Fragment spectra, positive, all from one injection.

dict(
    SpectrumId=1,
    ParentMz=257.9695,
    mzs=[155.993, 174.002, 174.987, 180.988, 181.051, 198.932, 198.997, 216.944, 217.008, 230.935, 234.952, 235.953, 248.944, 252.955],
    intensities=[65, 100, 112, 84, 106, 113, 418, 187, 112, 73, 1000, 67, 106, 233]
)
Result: Reads as inorganic or metal-containing ion. (p = 0.80). Elutes at 0.1 min.

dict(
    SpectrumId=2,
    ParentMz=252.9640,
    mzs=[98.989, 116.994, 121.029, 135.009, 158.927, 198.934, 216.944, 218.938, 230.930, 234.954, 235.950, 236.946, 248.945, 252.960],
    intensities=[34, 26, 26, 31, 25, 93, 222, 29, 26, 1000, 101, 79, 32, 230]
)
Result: Reads as inorganic or metal-containing ion. (p = 0.80). Elutes at 0.2 min.

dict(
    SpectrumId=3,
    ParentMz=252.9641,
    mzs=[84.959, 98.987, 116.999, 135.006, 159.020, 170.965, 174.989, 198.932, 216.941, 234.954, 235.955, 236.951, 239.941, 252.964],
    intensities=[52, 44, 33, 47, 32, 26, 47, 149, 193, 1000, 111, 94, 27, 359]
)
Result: Reads as inorganic or metal-containing ion. (p = 0.80). Elutes at 0.2 min.

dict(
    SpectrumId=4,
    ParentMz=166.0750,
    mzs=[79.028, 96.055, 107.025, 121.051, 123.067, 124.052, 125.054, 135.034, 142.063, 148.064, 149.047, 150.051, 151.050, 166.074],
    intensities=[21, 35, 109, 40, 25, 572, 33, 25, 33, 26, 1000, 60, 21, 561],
    annotation=["", "", "C5H3N2O+ (CH5N3 lost)", "C5H5N4+ (CH3NO lost)", "", "C5H6N3O+ (CH2N2 lost)", "", "", "", "", "C6H5N4O+ (NH3 lost)", "", "", "C6H8N5O+ (precursor)"]
)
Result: Tentatively 7-MeG, Cn1cnc2nc(N)nc(O)c21 (C6H7N5O, [M+H]+). Class: Imidazopyrimidines. (p = 0.65). Elutes at 0.3 min.
Candidates for C6H7N5O [M+H]+, with the chance of each: 7-MeG, Cn1cnc2nc(N)nc(O)c21, p=0.65 | 9-Methylguanine, Cn1cnc2c(O)nc(N)nc21, p=0.06 | not listed, p=0.29

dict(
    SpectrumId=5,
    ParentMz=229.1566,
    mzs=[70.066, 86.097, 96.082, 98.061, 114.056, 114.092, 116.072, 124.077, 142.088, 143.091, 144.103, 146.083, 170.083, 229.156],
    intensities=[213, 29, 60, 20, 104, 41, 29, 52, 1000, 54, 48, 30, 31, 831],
    annotation=["C4H8N+", "", "C6H10N+", "", "C5H8NO2+", "C6H12NO+", "", "C7H10NO+", "C7H12NO2+ (C4H9NO lost)", "", "C7H14NO2+ (C4H7NO lost)", "", "", "C11H21N2O3+ (precursor)"]
)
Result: Tentatively Tmap, CC(C(=O)N1CCCC1C(=O)[O-])[N+](C)(C)C (C11H21N2O3, [M]+). (p = 0.68). Elutes at 0.4 min.
Candidates, with the chance of each: Tmap, CC(C(=O)N1CCCC1C(=O)[O-])[N+](C)(C)C as [M]+, p=0.68 | C[N+](C)(C)CCC(=O)N1CCCC1C(=O)O as [M]+ (in silico), p=0.03 | not listed, p=0.29

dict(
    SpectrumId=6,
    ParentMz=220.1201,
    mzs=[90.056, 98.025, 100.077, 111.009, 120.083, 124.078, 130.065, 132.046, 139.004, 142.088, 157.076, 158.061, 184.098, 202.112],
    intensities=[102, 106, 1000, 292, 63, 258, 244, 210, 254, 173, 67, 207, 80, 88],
    annotation=["C3H8NO2+", "C4H4NO2+", "C5H10NO+", "C5H3O3+", "", "C7H10NO+ (C2H8O4 lost)", "", "C8H6NO+ (CH12O4 lost)", "", "C7H12NO2+ (C2H6O3 lost)", "", "", "C9H14NO3+ (2 H2O lost)", ""]
)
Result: Tentatively pantothenic acid, CC(C)(CO)C(O)C(=O)NCCC(=O)O (C9H17NO5, [M+H]+). (p = 0.55). Elutes at 0.6 min.
Candidates for C9H17NO5 [M+H]+, with the chance of each: pantothenic acid, CC(C)(CO)C(O)C(=O)NCCC(=O)O, p=0.55 | not listed, p=0.45

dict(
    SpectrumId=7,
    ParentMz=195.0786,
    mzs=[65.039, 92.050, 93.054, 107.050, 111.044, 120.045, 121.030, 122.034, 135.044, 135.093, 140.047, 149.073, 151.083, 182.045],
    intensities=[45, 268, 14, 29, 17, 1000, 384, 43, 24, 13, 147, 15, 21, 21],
    annotation=["C5H5+", "C6H6N+ from *c1ccc(N)cc1", "", "", "", "C7H6NO+ from *C(=O)c1ccc(N)cc1", "C7H5O2+ (C2H6N2O lost)", "", "", "", "", "", "", ""]
)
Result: [M+H]+ of C9H10N2O3, probably 4-Aminohippuric acid, Nc1ccc(C(=O)NCC(=O)O)cc1. Class: Benzene and substituted derivatives. (p = 0.81). Elutes at 0.7 min.
Candidates for C9H10N2O3 [M+H]+, with the chance of each: 4-Aminohippuric acid, Nc1ccc(C(=O)NCC(=O)O)cc1, p=0.81 | not listed, p=0.19

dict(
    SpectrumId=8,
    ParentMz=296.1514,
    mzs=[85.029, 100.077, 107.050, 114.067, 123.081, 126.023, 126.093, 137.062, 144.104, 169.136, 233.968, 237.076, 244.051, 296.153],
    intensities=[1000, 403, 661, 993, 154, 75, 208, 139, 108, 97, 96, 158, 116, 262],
    annotation=["C4H5O2+", "C5H10NO+", "C7H7O+", "", "C8H11O+", "", "C7H12NO+", "C8H9O2+", "C7H14NO2+", "", "", "C12H13O5+ (C3H9N lost)", "", "C15H22NO5+ (precursor)"]
)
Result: C15H22NO5+; most likely C15H21NO5 as [M+H]+. No structure assigned. (p = 0.82). Elutes at 0.7 min.
Candidates for C15H21NO5 [M+H]+, with the chance of each: 4-hydroxyphenylacetoylcarnitine, C[N+](C)(C)CC(CC(=O)[O-])OC(=O)Cc1ccc(O)cc1, p=0.45 | C[N+](C)(C)CC(CC(=O)[O-])OC(=O)Cc1cccc(O)c1 (in silico), p=0.07 | not listed, p=0.48

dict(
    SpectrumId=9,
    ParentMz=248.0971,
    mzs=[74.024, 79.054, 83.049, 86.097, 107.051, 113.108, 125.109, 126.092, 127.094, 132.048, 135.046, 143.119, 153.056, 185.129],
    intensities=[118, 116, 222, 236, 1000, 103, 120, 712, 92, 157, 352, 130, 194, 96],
    annotation=["", "C6H7+", "C5H7O+", "", "C7H7O+", "", "", "", "", "", "C8H7O2+", "", "C8H9O3+ (C2H9NOS lost)", ""]
)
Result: Ion formula probably C10H18NO4S+. A better scan would help confirm this. (p = 0.75). Elutes at 0.7 min.

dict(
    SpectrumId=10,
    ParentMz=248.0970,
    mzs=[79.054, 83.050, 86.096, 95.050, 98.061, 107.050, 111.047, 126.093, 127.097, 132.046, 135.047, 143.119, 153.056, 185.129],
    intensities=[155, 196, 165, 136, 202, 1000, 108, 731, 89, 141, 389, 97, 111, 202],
    annotation=["C6H7+", "C5H7O+", "", "C6H7O+", "", "C7H7O+", "", "", "", "", "", "", "C8H9O3+ (C2H9NOS lost)", ""]
)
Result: Ion formula probably C10H18NO4S+. A better scan would help confirm this. (p = 0.75). Elutes at 0.8 min.

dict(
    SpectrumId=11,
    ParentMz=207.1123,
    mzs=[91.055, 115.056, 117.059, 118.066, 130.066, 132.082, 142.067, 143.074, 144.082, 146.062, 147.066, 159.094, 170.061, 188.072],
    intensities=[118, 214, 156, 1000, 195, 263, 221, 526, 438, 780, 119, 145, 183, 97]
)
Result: Ion formula C9H16N2NaO2+; adduct and structure open. This ion alone may not settle the call. Some main peaks are unassigned, so the spectrum may be mixed. Elutes at 0.8 min.

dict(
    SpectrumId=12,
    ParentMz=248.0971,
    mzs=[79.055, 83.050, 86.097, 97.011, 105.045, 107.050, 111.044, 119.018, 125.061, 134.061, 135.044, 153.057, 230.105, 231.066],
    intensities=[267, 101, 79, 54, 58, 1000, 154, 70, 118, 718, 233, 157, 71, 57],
    annotation=["C6H7+", "C5H7O+", "", "C5H5S+", "", "C7H7O+", "C6H7O2+", "C4H7O2S+", "C7H9O2+", "", "C8H7O2+", "", "", ""]
)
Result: Ion formula probably C10H18NO4S+. (p = 0.77). Elutes at 0.9 min.

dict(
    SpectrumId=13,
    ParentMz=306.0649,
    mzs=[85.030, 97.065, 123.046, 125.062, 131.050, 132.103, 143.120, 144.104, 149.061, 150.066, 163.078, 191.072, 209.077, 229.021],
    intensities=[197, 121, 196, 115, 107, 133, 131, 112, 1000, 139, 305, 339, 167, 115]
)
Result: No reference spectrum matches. Formula: undetermined. Low-mass fragments fit 144.104 C7H14NO2+, 125.062 C7H9O2+, 85.030 C4H5O2+. Elutes at 1.0 min.

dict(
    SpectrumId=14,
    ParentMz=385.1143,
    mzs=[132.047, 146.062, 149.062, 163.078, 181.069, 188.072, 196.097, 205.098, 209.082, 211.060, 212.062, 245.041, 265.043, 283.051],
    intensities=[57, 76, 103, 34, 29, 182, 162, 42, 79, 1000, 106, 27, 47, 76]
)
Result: Ion formula C17H21O10+; adduct and structure open. This ion alone may not settle the call. Elutes at 1.0 min.

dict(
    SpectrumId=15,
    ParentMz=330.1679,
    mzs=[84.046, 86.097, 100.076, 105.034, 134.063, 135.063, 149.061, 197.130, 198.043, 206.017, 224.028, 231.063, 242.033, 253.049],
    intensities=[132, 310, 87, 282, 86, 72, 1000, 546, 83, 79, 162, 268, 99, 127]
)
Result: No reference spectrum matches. Formula: undetermined. Low-mass fragments fit 86.097 C5H12N+, 84.046 C4H6NO+. Often a marker: 86.097 (leucine or isoleucine immonium); isomers are possible. Elutes at 1.2 min.

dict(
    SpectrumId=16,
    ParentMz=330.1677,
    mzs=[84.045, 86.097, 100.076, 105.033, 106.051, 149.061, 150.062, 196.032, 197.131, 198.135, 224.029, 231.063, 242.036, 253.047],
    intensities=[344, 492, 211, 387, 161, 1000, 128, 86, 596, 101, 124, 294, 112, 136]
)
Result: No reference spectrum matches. Formula: undetermined. Low-mass fragments fit 106.051 C3H8NO3+, 86.097 C5H12N+, 84.045 C4H6NO+. Often a marker: 86.097 (leucine or isoleucine immonium), 84.045 (glutamate or glutamine fragment); isomers are possible. Elutes at 1.2 min.

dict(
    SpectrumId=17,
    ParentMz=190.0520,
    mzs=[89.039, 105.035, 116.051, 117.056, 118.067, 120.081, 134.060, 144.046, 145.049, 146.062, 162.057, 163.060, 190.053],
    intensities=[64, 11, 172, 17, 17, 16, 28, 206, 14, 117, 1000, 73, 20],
    annotation=["C7H5+", "", "C8H6N+ (C2H2O3 lost)", "", "", "", "", "C9H6NO+ (CH2O2 lost)", "", "C9H8NO+ (CO2 lost)", "C9H8NO2+ (CO lost)", "", "C10H8NO3+ (precursor)"]
)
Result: [M+H]+ of C10H7NO3, probably Kynurenic acid, O=C(O)c1cc(=O)c2ccccc2[nH]1. Class: Quinolines and derivatives. (p = 0.79). Elutes at 1.3 min.
Candidates for C10H7NO3 [M+H]+, with the chance of each: Kynurenic acid, O=C(O)c1cc(=O)c2ccccc2[nH]1, p=0.79 | 8-hydroxy-2-quinolinecarboxylic acid, O=C(O)c1ccc2cccc(O)c2n1, p=0.05 | not listed, p=0.16

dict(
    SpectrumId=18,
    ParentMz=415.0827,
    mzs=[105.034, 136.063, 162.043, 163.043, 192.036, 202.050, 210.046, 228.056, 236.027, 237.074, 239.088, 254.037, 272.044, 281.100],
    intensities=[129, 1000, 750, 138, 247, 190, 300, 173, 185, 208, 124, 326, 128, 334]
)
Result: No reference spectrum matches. Tentative formulas, best first: C16H19N2O9S+ 0.35. Elutes at 1.3 min.

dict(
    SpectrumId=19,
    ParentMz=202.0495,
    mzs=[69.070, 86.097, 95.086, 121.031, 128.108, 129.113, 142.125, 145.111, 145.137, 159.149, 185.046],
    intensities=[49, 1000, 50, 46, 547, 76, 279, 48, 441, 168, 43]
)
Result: Ion formula C9H9NNaO3+; adduct and structure open. This ion alone may not settle the call. Some main peaks are unassigned, so the spectrum may be mixed. Elutes at 1.3 min.

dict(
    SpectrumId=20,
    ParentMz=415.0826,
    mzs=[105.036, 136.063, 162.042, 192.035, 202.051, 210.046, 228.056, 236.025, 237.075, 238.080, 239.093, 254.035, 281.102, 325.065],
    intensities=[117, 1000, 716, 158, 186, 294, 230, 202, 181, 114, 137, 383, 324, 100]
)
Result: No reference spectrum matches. Tentative formulas, best first: C16H19N2O9S+ 0.44. Elutes at 1.4 min.

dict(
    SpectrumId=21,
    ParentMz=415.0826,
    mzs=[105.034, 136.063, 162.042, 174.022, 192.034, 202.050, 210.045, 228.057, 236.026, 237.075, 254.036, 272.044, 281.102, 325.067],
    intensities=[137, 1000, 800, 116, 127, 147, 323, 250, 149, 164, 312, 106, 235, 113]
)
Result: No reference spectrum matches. Tentative formulas, best first: C16H19N2O9S+ 0.40. Elutes at 1.4 min.

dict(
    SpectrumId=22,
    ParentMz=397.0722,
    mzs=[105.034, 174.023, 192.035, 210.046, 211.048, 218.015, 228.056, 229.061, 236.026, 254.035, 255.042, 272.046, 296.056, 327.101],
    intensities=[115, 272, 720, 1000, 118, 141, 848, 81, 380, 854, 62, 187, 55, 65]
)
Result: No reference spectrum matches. Tentative formulas, best first: C16H17N2O8S+ 0.36. Elutes at 1.4 min.

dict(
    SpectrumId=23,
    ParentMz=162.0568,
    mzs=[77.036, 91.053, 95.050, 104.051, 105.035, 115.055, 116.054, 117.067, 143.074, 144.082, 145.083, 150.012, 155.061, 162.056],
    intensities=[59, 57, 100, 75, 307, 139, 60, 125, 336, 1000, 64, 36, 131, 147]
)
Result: Ion formula C9H8NO2+; adduct and structure open. A better scan would help confirm this. Some main peaks are unassigned, so the spectrum may be mixed. Elutes at 1.4 min.

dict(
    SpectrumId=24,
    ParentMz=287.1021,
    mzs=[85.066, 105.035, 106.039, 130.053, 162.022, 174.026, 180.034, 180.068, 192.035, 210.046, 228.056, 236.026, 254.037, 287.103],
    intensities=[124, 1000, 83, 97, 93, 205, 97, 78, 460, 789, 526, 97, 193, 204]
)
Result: [M+Na]+ of C13H16N2O4: Phenylacetylglutamine, NC(=O)CCC(NC(=O)Cc1ccccc1)C(=O)O. Some main peaks are unassigned, so the spectrum may be mixed. Elutes at 1.5 min.

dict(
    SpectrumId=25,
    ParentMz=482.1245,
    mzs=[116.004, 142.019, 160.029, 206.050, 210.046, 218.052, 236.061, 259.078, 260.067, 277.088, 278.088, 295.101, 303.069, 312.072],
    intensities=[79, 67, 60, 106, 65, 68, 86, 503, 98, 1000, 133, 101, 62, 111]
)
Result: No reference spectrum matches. Tentative formulas, best first: C21H25NO10P+ 0.31. Elutes at 1.5 min.

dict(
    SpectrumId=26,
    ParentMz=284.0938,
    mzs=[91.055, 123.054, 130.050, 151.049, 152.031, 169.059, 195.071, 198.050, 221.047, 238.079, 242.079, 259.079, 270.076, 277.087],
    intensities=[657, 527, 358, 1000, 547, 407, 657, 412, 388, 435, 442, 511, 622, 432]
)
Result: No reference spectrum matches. Formula: undetermined. Elutes at 1.6 min.

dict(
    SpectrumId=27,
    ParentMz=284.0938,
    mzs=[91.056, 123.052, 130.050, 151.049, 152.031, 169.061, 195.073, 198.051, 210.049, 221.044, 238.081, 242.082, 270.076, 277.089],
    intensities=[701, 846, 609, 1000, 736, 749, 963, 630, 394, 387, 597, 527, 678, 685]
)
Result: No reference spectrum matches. Formula: undetermined. Precursor loses C2H2O to 242.082. Low-mass fragments fit 91.056 C7H7+. Often a marker: 91.056 (benzyl or tropylium); isomers are possible. Elutes at 1.6 min.

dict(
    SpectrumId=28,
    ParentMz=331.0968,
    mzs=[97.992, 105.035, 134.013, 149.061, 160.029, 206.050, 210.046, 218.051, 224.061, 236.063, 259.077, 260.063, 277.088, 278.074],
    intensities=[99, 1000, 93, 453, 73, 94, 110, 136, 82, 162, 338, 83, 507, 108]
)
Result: Reads as calcium adduct ion (CaC12H21NO7+). (p = 0.54). Elutes at 1.6 min.

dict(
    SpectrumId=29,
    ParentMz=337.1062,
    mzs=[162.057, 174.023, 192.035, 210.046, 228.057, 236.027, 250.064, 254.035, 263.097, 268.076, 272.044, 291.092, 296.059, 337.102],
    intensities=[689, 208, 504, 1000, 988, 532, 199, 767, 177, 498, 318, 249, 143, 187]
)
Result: Ion formula probably C15H22KO6+. This ion alone may not settle the call. (p = 0.76). Elutes at 1.7 min.

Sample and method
Species: Homo sapiens
Instrument: impact
Clinical group: type 1 diabetes
Method: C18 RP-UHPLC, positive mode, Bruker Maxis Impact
Material: Urine
Dataset: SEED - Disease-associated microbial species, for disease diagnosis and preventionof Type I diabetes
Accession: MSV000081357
